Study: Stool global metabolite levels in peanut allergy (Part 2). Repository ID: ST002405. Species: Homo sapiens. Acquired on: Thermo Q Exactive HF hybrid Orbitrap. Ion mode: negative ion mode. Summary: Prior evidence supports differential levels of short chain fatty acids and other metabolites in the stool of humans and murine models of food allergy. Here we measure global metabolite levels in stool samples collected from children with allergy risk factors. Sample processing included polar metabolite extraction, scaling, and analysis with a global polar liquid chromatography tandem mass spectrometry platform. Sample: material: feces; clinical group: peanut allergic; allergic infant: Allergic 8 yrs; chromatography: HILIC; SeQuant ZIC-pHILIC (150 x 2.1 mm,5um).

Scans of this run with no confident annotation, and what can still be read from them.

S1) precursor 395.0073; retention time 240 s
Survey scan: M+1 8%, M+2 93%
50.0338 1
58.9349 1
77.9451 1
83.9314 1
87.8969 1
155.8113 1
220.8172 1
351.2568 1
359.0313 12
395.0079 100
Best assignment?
Tentatively Sucralose, OCC1OC(OC2(CCl)OC(CCl)C(O)C2O)C(O)C(O)C1Cl or a related isomer (C12H19Cl3O8, [M-H]-). A better scan would help confirm this.
Peak assignments: m/z 359.0313 C12H17Cl2O8- (loss of HCl); m/z 395.0079 precursor
Chance of each structure for C12H19Cl3O8 [M-H]-: Sucralose, OCC1OC(OC2(CCl)OC(CCl)C(O)C2O)C(O)C(O)C1Cl, p=0.58; OCC1OC(OC2(O)C(CCl)OC(CCl)C2O)C(O)C(O)C1Cl, p=0.03; OCC1OC(OC2(CCl)OC(CO)C(Cl)C2O)C(O)C(O)C1Cl, p=0.03; OCC1OC(OC2(CCl)OC(CCl)C(Cl)C2O)C(O)C(O)C1O, p=0.03; something else, p=0.33

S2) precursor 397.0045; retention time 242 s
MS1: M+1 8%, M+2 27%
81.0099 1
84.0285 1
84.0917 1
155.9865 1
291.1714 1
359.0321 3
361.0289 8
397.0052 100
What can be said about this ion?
Best ion formula, uncertain: C12H18Cl3O8-. What was isolated is the M+2 isotope of that ion.

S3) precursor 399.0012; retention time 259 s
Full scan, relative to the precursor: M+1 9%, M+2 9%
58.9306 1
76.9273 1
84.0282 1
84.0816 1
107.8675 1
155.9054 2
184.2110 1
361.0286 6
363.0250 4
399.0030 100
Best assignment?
Precursor loses HCl to 363.0250. Small ions: 84.0816 C5H10N-. Formula: undetermined. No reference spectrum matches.

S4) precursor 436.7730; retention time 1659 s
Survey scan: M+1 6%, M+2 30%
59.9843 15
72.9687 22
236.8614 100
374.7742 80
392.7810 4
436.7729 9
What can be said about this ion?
Reads as inorganic or metal-containing ion.
